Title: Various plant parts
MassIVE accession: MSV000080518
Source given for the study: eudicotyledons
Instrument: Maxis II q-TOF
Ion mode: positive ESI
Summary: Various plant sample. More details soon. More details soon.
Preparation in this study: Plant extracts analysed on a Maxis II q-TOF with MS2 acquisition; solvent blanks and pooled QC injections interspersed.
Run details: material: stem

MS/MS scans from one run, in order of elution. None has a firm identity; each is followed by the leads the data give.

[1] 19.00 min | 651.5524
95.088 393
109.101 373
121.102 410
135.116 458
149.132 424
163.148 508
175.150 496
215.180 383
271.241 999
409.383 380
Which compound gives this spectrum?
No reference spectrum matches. No formula scored well. Small ions: 163.148 C12H19+.

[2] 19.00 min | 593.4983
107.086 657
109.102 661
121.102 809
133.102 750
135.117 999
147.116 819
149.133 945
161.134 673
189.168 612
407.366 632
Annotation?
Ion C40H65O3+, likely [M+H]+ of C40H64O3; structure open. (p = 0.74).
Structure candidates for C40H64O3 [M+H]+, most likely first: 22% C=C(C)C1CCC2(COC(=O)C3C(C=C(C)C)C3(C)C)CCC3(C)C(CCC4C5(C)CCC(O)C(C)(C)C5CCC43C)C12; 78% none of these
Fragment ions: 107.086: C8H11+; 109.102: C8H13+; 133.102: C10H13+; 135.117: C10H15+; 147.116: C11H15+; 161.134: C12H17+; 407.366: C30H47+

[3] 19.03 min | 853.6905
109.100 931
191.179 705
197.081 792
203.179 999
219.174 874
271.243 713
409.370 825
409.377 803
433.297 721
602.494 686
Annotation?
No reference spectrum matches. No formula scored well.

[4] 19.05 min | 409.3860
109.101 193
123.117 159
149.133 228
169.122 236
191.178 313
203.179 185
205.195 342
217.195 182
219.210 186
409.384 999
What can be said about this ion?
Ion formula C30H49+; adduct and structure open. This scan alone may not settle the call. (p = 0.92).
Fragment ions: 109.101: C8H13+; 123.117: C9H15+; 191.178: C14H23+; 203.179: C15H23+; 205.195: C15H25+; 217.195: C16H25+; 219.210: C16H27+; 409.384: precursor

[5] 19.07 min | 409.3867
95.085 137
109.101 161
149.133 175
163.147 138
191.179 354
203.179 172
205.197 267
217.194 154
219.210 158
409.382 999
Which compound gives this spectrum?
Best ion formula, uncertain: C30H49+. This scan alone may not settle the call. (p = 0.81).
Fragment ions: 95.085: C7H11+; 109.101: C8H13+; 163.147: C12H19+; 191.179: C14H23+; 203.179: C15H23+; 205.197: C15H25+; 217.194: C16H25+; 219.210: C16H27+; 409.382: precursor

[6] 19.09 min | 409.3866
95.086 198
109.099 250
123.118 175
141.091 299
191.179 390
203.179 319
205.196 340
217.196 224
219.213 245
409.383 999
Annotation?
Best ion formula, uncertain: C30H49+. This scan alone may not settle the call. (p = 0.86).
Fragment ions: 95.086: C7H11+; 109.099: C8H13+; 123.118: C9H15+; 191.179: C14H23+; 203.179: C15H23+; 205.196: C15H25+; 217.196: C16H25+; 409.383: precursor

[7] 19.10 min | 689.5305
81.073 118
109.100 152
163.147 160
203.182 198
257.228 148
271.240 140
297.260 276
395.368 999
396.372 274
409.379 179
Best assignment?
Best ion formula, uncertain: C44H69N2O4+. This ion alone may not settle the call. (p = 0.58).
Fragment ions: 109.100: C8H13+; 163.147: C12H19+; 257.228: C19H29+; 297.260: C22H33+; 395.368: C29H47+

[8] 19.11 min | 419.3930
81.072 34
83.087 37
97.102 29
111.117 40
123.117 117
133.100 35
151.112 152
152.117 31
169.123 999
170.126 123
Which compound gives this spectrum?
Best ion formula, uncertain: C28H51O2+. (p = 0.71).
Structure candidates for C28H50O2 [M+H]+, most likely first: 16% [(Z)-octadec-9-enyl] 3-cyclohexyl-2-methylprop-2-enoate, CCCCCCCCC=CCCCCCCCCOC(=O)C(C)=CC1CCCCC1; 9% CCCCCCCCC=CCCCCCCCCOC(=O)C1C(C=C(C)C)C1(C)C (in silico); 75% none of these
Fragment ions: 123.117: C9H15+; 151.112: C10H15O+; 169.123: C10H17O2+

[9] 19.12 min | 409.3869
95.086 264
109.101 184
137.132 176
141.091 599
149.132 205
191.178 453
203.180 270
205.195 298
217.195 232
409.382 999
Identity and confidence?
Best ion formula, uncertain: C30H49+. This scan alone may not settle the call. (p = 0.68).
Fragment ions: 95.086: C7H11+; 109.101: C8H13+; 137.132: C10H17+; 191.178: C14H23+; 203.180: C15H23+; 205.195: C15H25+; 217.195: C16H25+; 409.382: precursor

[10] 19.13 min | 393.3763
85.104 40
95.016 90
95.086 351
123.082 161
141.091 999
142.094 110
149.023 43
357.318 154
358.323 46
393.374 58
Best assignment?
Ion C26H49O2+, likely [M+H]+ of C26H48O2; structure open. Likely class: Fatty Acyls. (p = 0.72).
Fragment ions: 95.086: C7H11+; 123.082: C8H11O+; 141.091: C8H13O2+; 393.374: precursor

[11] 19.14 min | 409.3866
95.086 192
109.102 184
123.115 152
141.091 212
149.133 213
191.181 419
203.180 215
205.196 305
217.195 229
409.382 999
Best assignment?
Best ion formula, uncertain: C30H49+. This scan alone may not settle the call. (p = 0.67).
Fragment ions: 95.086: C7H11+; 109.102: C8H13+; 123.115: C9H15+; 191.181: C14H23+; 203.180: C15H23+; 205.196: C15H25+; 217.195: C16H25+; 409.382: precursor

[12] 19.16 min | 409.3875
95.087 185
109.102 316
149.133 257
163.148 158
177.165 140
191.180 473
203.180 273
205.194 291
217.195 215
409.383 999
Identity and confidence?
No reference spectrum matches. Formula candidates: C30H49+, score 0.37. Small ions: 163.148 C12H19+, 109.102 C8H13+, 95.087 C7H11+.

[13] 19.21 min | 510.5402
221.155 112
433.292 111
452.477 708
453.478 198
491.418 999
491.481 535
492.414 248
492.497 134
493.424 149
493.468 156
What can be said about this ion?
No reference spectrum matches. No formula scored well.

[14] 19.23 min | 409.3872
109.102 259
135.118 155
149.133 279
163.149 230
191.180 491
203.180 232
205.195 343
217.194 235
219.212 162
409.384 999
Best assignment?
Best ion formula, uncertain: C30H49+. This scan alone may not settle the call. (p = 0.71).
Fragment ions: 109.102: C8H13+; 135.118: C10H15+; 163.149: C12H19+; 191.180: C14H23+; 203.180: C15H23+; 205.195: C15H25+; 217.194: C16H25+; 219.212: C16H27+; 409.384: precursor

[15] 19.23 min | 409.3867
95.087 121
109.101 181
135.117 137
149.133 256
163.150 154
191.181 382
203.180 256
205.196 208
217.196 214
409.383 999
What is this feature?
Best ion formula, uncertain: C30H49+. This scan alone may not settle the call. (p = 0.74).
Fragment ions: 95.087: C7H11+; 109.101: C8H13+; 135.117: C10H15+; 191.181: C14H23+; 203.180: C15H23+; 205.196: C15H25+; 217.196: C16H25+; 409.383: precursor

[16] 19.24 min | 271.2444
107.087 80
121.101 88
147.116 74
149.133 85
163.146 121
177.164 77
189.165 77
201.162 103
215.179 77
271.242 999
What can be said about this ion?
Best ion formula, uncertain: C20H31+. (p = 0.80).
Fragment ions: 107.087: C8H11+; 147.116: C11H15+; 177.164: C13H21+ loss of C7H10; 189.165: C14H21+ loss of C6H10; 201.162: C15H21+ loss of C5H10; 215.179: C16H23+ loss of C4H8; 271.242: precursor

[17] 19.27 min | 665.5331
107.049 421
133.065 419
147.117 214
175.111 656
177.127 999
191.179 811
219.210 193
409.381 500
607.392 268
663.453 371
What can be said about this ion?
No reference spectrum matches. No formula scored well.

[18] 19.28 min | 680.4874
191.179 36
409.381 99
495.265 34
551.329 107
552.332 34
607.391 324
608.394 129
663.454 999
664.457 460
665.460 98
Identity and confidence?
[M+NH4]+ of C42H63O4P; best candidate, uncertain: Tris(2,4-di-tert-butylphenyl)phosphate, CC(C)(C)c1ccc(OP(=O)(Oc2ccc(C(C)(C)C)cc2C(C)(C)C)Oc2ccc(C(C)(C)C)cc2C(C)(C)C)c(C(C)(C)C)c1. (p = 0.66).
Structure candidates for C42H63O4P [M+NH4]+, most likely first: 66% Tris(2,4-di-tert-butylphenyl)phosphate, CC(C)(C)c1ccc(OP(=O)(Oc2ccc(C(C)(C)C)cc2C(C)(C)C)Oc2ccc(C(C)(C)C)cc2C(C)(C)C)c(C(C)(C)C)c1; 34% none of these
Fragment ions: 409.381: C30H49+; 551.329: C34H48O4P+; 607.391: C38H56O4P+ loss of C4H11N; 663.454: C42H64O4P+ loss of NH3

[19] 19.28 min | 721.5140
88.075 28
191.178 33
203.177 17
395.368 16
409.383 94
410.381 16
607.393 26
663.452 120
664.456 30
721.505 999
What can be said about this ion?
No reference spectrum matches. No formula scored well. Small ions: 88.075 C4H10NO+.

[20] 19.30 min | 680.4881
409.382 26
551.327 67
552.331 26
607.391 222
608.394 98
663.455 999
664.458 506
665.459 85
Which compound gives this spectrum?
[M+NH4]+ of C42H63O4P; best candidate, uncertain: Tris(2,4-di-tert-butylphenyl)phosphate, CC(C)(C)c1ccc(OP(=O)(Oc2ccc(C(C)(C)C)cc2C(C)(C)C)Oc2ccc(C(C)(C)C)cc2C(C)(C)C)c(C(C)(C)C)c1. (p = 0.67).
Structure candidates for C42H63O4P [M+NH4]+, most likely first: 67% Tris(2,4-di-tert-butylphenyl)phosphate, CC(C)(C)c1ccc(OP(=O)(Oc2ccc(C(C)(C)C)cc2C(C)(C)C)Oc2ccc(C(C)(C)C)cc2C(C)(C)C)c(C(C)(C)C)c1; 33% none of these
Fragment ions: 551.327: C34H48O4P+; 607.391: C38H56O4P+ loss of C4H11N; 663.455: C42H64O4P+ loss of NH3

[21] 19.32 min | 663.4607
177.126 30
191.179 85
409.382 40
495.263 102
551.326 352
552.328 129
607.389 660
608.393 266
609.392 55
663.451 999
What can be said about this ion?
[M+H]+ of C42H63O4P; best candidate, uncertain: Tris(2,4-di-tert-butylphenyl)phosphate, CC(C)(C)c1ccc(OP(=O)(Oc2ccc(C(C)(C)C)cc2C(C)(C)C)Oc2ccc(C(C)(C)C)cc2C(C)(C)C)c(C(C)(C)C)c1. This scan alone may not settle the call. (p = 0.60).
Structure candidates for C42H63O4P [M+H]+, most likely first: 60% Tris(2,4-di-tert-butylphenyl)phosphate, CC(C)(C)c1ccc(OP(=O)(Oc2ccc(C(C)(C)C)cc2C(C)(C)C)Oc2ccc(C(C)(C)C)cc2C(C)(C)C)c(C(C)(C)C)c1; 40% none of these
Fragment ions: 177.126: C12H17O+; 191.179: C14H23+; 409.382: C30H49+; 495.263: C30H40O4P+; 551.326: C34H48O4P+; 607.389: C38H56O4P+ loss of C4H8; 663.451: precursor

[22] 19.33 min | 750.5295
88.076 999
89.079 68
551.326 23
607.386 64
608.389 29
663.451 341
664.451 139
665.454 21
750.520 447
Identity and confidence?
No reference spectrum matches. Formula candidates: C39H77NO10P+, score 0.23. Small ions: 88.076 C4H10NO+.

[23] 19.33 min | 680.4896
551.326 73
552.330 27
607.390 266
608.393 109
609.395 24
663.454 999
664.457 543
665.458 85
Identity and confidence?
[M+NH4]+ of C42H63O4P; best candidate, uncertain: Tris(2,4-di-tert-butylphenyl)phosphate, CC(C)(C)c1ccc(OP(=O)(Oc2ccc(C(C)(C)C)cc2C(C)(C)C)Oc2ccc(C(C)(C)C)cc2C(C)(C)C)c(C(C)(C)C)c1. (p = 0.67).
Structure candidates for C42H63O4P [M+NH4]+, most likely first: 67% Tris(2,4-di-tert-butylphenyl)phosphate, CC(C)(C)c1ccc(OP(=O)(Oc2ccc(C(C)(C)C)cc2C(C)(C)C)Oc2ccc(C(C)(C)C)cc2C(C)(C)C)c(C(C)(C)C)c1; 33% none of these
Fragment ions: 551.326: C34H48O4P+; 607.390: C38H56O4P+ loss of C4H11N; 663.454: C42H64O4P+ loss of NH3

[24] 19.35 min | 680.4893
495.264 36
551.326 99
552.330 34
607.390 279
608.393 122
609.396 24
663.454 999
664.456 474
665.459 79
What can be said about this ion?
[M+NH4]+ of C42H63O4P; best candidate, uncertain: Tris(2,4-di-tert-butylphenyl)phosphate, CC(C)(C)c1ccc(OP(=O)(Oc2ccc(C(C)(C)C)cc2C(C)(C)C)Oc2ccc(C(C)(C)C)cc2C(C)(C)C)c(C(C)(C)C)c1. (p = 0.67).
Structure candidates for C42H63O4P [M+NH4]+, most likely first: 67% Tris(2,4-di-tert-butylphenyl)phosphate, CC(C)(C)c1ccc(OP(=O)(Oc2ccc(C(C)(C)C)cc2C(C)(C)C)Oc2ccc(C(C)(C)C)cc2C(C)(C)C)c(C(C)(C)C)c1; 33% none of these
Fragment ions: 551.326: C34H48O4P+; 607.390: C38H56O4P+ loss of C4H11N; 663.454: C42H64O4P+ loss of NH3

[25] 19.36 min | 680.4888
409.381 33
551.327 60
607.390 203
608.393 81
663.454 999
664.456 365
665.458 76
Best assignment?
[M+NH4]+ of C42H63O4P; best candidate, uncertain: Tris(2,4-di-tert-butylphenyl)phosphate, CC(C)(C)c1ccc(OP(=O)(Oc2ccc(C(C)(C)C)cc2C(C)(C)C)Oc2ccc(C(C)(C)C)cc2C(C)(C)C)c(C(C)(C)C)c1. (p = 0.67).
Structure candidates for C42H63O4P [M+NH4]+, most likely first: 67% Tris(2,4-di-tert-butylphenyl)phosphate, CC(C)(C)c1ccc(OP(=O)(Oc2ccc(C(C)(C)C)cc2C(C)(C)C)Oc2ccc(C(C)(C)C)cc2C(C)(C)C)c(C(C)(C)C)c1; 33% none of these
Fragment ions: 551.327: C34H48O4P+; 607.390: C38H56O4P+ loss of C4H11N; 663.454: C42H64O4P+ loss of NH3

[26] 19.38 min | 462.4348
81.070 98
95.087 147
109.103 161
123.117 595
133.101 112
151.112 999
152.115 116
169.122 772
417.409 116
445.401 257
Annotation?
Ion C30H56NO2+, likely [M+NH4]+ of C30H52O2; structure open. (p = 0.74).
Fragment ions: 81.070: C6H9+; 95.087: C7H11+; 109.103: C8H13+; 123.117: C9H15+; 133.101: C10H13+; 151.112: C10H15O+; 169.122: C10H17O2+; 417.409: C29H53O+ loss of CH3NO; 445.401: C30H53O2+ loss of NH3

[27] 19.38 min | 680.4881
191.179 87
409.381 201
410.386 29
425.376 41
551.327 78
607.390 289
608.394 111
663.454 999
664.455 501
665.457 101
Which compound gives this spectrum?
Best ion formula, uncertain: C42H67NO4P+. (p = 0.67).
Fragment ions: 191.179: C14H23+; 409.381: C30H49+; 425.376: C30H49O+; 551.327: C34H48O4P+; 607.390: C38H56O4P+ loss of C4H11N; 663.454: C42H64O4P+ loss of NH3; 664.455: C41H63NO4P+ loss of CH4

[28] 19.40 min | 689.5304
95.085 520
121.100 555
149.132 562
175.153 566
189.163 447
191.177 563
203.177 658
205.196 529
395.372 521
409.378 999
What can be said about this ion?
Best ion formula, uncertain: C44H69N2O4+. This ion alone may not settle the call. (p = 0.54).
Fragment ions: 95.085: C7H11+; 189.163: C14H21+; 191.177: C14H23+; 205.196: C15H25+

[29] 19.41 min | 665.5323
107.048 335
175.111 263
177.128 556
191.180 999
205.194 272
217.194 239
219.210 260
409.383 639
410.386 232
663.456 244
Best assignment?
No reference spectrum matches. Formula candidates: C47H69O2+, score 0.11.

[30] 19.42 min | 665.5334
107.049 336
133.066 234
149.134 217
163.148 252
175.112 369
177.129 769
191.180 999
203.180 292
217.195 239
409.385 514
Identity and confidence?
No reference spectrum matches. Formula candidates: C47H69O2+, score 0.09.
